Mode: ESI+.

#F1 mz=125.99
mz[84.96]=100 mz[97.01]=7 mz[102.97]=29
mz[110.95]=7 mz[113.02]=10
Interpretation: Reads as iron adduct ion (FeC3H6N2+). A better scan would help confirm this. Retention 64 s.

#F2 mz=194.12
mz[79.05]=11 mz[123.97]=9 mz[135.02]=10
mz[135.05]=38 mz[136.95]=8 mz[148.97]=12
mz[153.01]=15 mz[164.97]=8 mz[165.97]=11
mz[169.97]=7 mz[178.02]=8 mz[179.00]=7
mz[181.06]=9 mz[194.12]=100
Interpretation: Ion formula probably C11H16NO2+. A better scan would help confirm this. Retention 75 s.

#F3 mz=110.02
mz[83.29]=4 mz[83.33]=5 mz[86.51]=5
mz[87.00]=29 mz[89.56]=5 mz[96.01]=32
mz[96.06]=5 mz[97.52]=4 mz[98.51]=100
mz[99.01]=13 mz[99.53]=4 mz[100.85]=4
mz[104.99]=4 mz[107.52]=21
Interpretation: Reads as magnesium adduct ion (MgC2H7O2Na+). A better scan would help confirm this. Retention 77 s.

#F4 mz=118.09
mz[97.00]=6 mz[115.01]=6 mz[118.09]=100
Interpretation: Ion formula probably C5H12NO2+. A better scan would help confirm this. Retention 86 s.

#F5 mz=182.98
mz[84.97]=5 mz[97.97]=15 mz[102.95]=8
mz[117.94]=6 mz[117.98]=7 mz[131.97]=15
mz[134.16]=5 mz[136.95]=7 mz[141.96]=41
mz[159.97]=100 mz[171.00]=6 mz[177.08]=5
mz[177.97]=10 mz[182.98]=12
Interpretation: Likely inorganic or metal-containing ion. A better scan would help confirm this. Retention 97 s.

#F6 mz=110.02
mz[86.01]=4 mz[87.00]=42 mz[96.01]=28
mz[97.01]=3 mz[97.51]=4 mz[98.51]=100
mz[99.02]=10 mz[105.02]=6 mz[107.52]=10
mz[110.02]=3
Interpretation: Reads as magnesium adduct ion (MgC2H7O2Na+). A better scan would help confirm this. Retention 104 s.

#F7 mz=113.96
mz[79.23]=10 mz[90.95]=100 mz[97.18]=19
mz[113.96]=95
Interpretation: Reads as iron adduct ion (FeC2H4NO+). A better scan would help confirm this. Retention 106 s.

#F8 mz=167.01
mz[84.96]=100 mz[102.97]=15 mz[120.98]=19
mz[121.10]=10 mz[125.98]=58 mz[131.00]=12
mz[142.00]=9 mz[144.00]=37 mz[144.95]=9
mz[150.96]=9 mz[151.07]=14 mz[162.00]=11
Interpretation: Likely inorganic or metal-containing ion. A better scan would help confirm this. Retention 112 s.

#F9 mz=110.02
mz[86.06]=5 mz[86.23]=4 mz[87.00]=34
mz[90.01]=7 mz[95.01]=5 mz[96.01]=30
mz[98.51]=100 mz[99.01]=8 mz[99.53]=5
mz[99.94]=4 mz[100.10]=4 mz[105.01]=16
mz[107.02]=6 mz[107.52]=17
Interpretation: Reads as magnesium adduct ion (MgC2H7O2Na+). A better scan would help confirm this. Retention 143 s.

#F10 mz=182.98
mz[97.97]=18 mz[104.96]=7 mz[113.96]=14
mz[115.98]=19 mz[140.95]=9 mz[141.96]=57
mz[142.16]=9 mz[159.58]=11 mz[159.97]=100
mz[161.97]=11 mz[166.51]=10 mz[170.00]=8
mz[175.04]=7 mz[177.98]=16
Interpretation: Likely inorganic or metal-containing ion. A better scan would help confirm this. Retention 156 s.

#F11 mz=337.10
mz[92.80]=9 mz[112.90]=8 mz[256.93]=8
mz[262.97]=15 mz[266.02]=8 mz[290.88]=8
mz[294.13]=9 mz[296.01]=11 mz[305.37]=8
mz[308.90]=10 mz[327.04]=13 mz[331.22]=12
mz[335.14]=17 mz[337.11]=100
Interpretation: Composition C18H18NaO5+; not identified further. Another ion of the same compound would help confirm this. Retention 160 s.

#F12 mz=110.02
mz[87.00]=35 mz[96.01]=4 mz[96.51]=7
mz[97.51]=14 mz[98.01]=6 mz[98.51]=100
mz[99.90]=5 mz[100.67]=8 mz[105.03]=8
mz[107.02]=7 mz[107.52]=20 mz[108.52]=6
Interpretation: Reads as magnesium adduct ion (MgC2H7O2Na+). A better scan would help confirm this. Retention 185 s.

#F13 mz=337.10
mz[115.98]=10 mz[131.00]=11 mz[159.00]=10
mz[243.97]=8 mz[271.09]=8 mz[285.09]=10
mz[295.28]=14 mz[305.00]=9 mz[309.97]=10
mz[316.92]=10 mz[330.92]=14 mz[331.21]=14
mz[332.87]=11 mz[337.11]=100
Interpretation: Ion formula probably C18H18NaO5+. Another ion of the same compound would help confirm this. Retention 194 s.

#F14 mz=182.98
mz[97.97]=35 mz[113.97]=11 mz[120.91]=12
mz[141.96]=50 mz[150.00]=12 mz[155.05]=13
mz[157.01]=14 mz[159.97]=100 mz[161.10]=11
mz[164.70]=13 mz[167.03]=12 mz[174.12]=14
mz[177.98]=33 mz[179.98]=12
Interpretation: Likely inorganic or metal-containing ion. A better scan would help confirm this. Retention 195 s.

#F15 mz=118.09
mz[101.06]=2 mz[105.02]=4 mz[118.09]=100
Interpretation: Ion formula probably C5H12NO2+. A better scan would help confirm this. Retention 197 s.

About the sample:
Sample origin: Mus musculus
Acquired on: maXis
Material: feces
Study: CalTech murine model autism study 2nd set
